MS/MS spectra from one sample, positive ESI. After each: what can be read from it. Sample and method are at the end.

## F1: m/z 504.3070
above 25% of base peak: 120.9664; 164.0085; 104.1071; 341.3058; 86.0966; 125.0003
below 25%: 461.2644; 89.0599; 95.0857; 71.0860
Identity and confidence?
The ion is C23H48NNaO7P+. Likely class: Glycerophospholipids. Eluted at 328 s.
Annotated peaks: 71.0860 C5H11+; 86.0966 C5H12N+; 89.0599 C4H9O2+; 95.0857 C7H11+; 104.1071 C5H14NO+; 164.0085 C2H8NNaO4P+; 341.3058 C21H41O3+; 461.2644 C21H43NaO7P+ loss of C2H5N

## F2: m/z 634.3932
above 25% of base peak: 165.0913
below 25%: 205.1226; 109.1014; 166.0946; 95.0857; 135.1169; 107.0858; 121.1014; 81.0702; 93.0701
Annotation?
Tentative composition C33H57NNaO9+. This ion alone may not settle the call. Eluted at 329 s.
Annotated peaks: 81.0702 C6H9+; 93.0701 C7H9+; 95.0857 C7H11+; 107.0858 C8H11+; 109.1014 C8H13+; 121.1014 C9H13+; 135.1169 C10H15+; 165.0913 C10H13O2+; 205.1226 C13H17O2+

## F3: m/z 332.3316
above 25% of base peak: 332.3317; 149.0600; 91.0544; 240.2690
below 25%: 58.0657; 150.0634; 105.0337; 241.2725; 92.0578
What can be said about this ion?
The ion is C23H42N+. Likely class: Benzene and substituted derivatives. Eluted at 330 s.
Annotated peaks: 58.0657 C3H8N+; 91.0544 C7H7+; 240.2690 C16H34N+ loss of C7H8; 332.3317 C23H42N+ precursor

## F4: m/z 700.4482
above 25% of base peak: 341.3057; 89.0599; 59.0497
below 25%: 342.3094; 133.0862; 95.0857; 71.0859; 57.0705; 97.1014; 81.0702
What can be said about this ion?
Tentative composition C33H66NO14+. Eluted at 331 s.
Annotated peaks: 57.0705 C4H9+; 59.0497 C3H7O+; 71.0859 C5H11+; 81.0702 C6H9+; 89.0599 C4H9O2+; 95.0857 C7H11+; 97.1014 C7H13+; 133.0862 C6H13O3+; 341.3057 C21H41O3+

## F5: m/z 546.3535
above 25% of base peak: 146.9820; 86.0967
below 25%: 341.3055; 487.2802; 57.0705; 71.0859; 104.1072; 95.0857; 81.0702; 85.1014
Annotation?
C26H54NNaO7P+; most likely C26H54NO7P as [M+Na]+. No structure assigned. Likely class: Glycerophospholipids. Eluted at 331 s.
Annotated peaks: 57.0705 C4H9+; 71.0859 C5H11+; 81.0702 C6H9+; 85.1014 C6H13+; 86.0967 C5H12N+; 95.0857 C7H11+; 104.1072 C5H14NO+; 146.9820 C2H5NaO4P+; 341.3055 C21H41O3+; 487.2802 C23H45NaO7P+ loss of C3H9N

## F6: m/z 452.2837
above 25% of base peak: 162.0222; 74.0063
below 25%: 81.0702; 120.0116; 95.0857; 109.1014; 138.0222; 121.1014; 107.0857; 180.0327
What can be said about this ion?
[M+H]+ of C25H41NO4S; best candidate, uncertain: CC(=O)NC(CS(=O)CC=C(C)CCC=C(C)CCC=C(C)CCC=C(C)C)C(=O)O. Eluted at 331 s.
Structure candidates for C25H41NO4S [M+H]+, most likely first: CC(=O)NC(CS(=O)CC=C(C)CCC=C(C)CCC=C(C)CCC=C(C)C)C(=O)O, p=53%; something else, p=47%
Annotated peaks: 74.0063 C2H4NS+; 81.0702 C6H9+; 95.0857 C7H11+; 107.0857 C8H11+; 109.1014 C8H13+; 120.0116 C3H6NO2S+; 121.1014 C9H13+; 138.0222 C3H8NO3S+; 162.0222 C5H8NO3S+; 180.0327 C5H10NO4S+

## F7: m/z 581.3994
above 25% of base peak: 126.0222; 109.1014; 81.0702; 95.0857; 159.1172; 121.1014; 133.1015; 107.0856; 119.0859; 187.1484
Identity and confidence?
Tentative composition C32H57N2O5S+. Eluted at 331 s.
Annotated peaks: 81.0702 C6H9+; 95.0857 C7H11+; 107.0856 C8H11+; 109.1014 C8H13+; 119.0859 C9H11+; 121.1014 C9H13+; 126.0222 C2H8NO3S+; 133.1015 C10H13+; 159.1172 C12H15+; 187.1484 C14H19+

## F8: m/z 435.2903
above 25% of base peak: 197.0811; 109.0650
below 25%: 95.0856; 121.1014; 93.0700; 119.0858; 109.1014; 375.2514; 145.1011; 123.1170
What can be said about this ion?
The ion is C29H39O3+. A better scan would help confirm this. Eluted at 332 s.
Annotated peaks: 93.0700 C7H9+; 95.0856 C7H11+; 109.0650 C7H9O+; 109.1014 C8H13+; 119.0858 C9H11+; 121.1014 C9H13+; 123.1170 C9H15+; 145.1011 C11H13+

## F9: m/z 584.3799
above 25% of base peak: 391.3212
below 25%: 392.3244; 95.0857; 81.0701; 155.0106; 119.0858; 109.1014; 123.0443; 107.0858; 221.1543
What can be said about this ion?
Tentative composition C31H54NO9+. Eluted at 332 s.
Annotated peaks: 81.0701 C6H9+; 95.0857 C7H11+; 107.0858 C8H11+; 109.1014 C8H13+; 119.0858 C9H11+; 123.0443 C7H7O2+; 221.1543 C14H21O2+; 391.3212 C25H43O3+

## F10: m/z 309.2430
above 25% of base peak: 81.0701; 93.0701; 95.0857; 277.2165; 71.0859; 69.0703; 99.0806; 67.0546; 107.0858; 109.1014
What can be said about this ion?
Probably FA 18:3;O methyl ester, C19H32O3, as [M+H]+. Eluted at 332 s.
Annotated peaks: 67.0546 C5H7+; 69.0703 C5H9+; 71.0859 C5H11+; 81.0701 C6H9+; 93.0701 C7H9+; 95.0857 C7H11+; 99.0806 C6H11O+; 107.0858 C8H11+; 109.1014 C8H13+; 277.2165 C18H29O2+ loss of CH4O

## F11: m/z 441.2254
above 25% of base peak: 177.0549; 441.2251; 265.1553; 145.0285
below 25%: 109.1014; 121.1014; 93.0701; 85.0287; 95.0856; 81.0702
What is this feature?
Tentative composition C24H34NaO6+. This ion alone may not settle the call. Eluted at 333 s.
Annotated peaks: 81.0702 C6H9+; 85.0287 C4H5O2+; 93.0701 C7H9+; 95.0856 C7H11+; 109.1014 C8H13+; 121.1014 C9H13+; 145.0285 C9H5O2+; 177.0549 C10H9O3+; 441.2251 C24H34NaO6+ precursor

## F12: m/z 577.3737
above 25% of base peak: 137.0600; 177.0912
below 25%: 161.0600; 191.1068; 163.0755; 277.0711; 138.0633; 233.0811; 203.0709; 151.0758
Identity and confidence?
Formula candidates: C33H53O8+ (92% of fragment height). If right, neutral C33H52O8, [M+H]+. Assuming C33H53O8+: peaks explained: 277.0711 C14H13O6+, 233.0811 C13H13O4+, 203.0709 C12H11O3+, 191.1068 C12H15O2+, 177.0912 C11H13O2+, 163.0755 C10H11O2+, 161.0600 C10H9O2+, 151.0758 C9H11O2+, 137.0600 C8H9O2+. Eluted at 334 s.

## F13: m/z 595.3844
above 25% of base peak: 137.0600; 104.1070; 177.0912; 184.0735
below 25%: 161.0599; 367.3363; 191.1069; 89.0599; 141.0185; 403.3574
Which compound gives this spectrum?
Fragments with one fitting formula: 141.0185 C6H5O4+, 137.0600 C8H9O2+, 104.1070 C5H14NO+, 89.0599 C4H9O2+. Possible markers: 104.1070 (choline). Eluted at 334 s.

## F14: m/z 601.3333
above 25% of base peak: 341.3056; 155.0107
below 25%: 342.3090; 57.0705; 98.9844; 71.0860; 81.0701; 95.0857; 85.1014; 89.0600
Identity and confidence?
Probably LPI 18:0, C27H53O12P, as [M+H]+. Eluted at 335 s.
Annotated peaks: 57.0705 C4H9+; 71.0860 C5H11+; 81.0701 C6H9+; 85.1014 C6H13+; 89.0600 C4H9O2+; 95.0857 C7H11+; 98.9844 H4O4P+; 155.0107 C3H8O5P+; 341.3056 C21H41O3+

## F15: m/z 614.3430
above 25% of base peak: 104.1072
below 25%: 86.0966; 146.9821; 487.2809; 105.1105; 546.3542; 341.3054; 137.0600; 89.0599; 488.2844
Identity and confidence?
Fragments with one fitting formula: 104.1072 C5H14NO+, 86.0966 C5H12N+. Possible markers: 104.1072 (choline). Eluted at 335 s.

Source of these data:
Organism: Mus musculus
MS platform: Q Exactive
Study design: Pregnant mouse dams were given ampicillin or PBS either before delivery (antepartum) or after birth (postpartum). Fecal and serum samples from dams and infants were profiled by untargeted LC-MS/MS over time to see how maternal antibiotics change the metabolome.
Material: feces
Method: C18 positive mode DDA Q Exactive
Project: Maternal Infant Mouse Antibiotics
Tags: antibiotics, milk
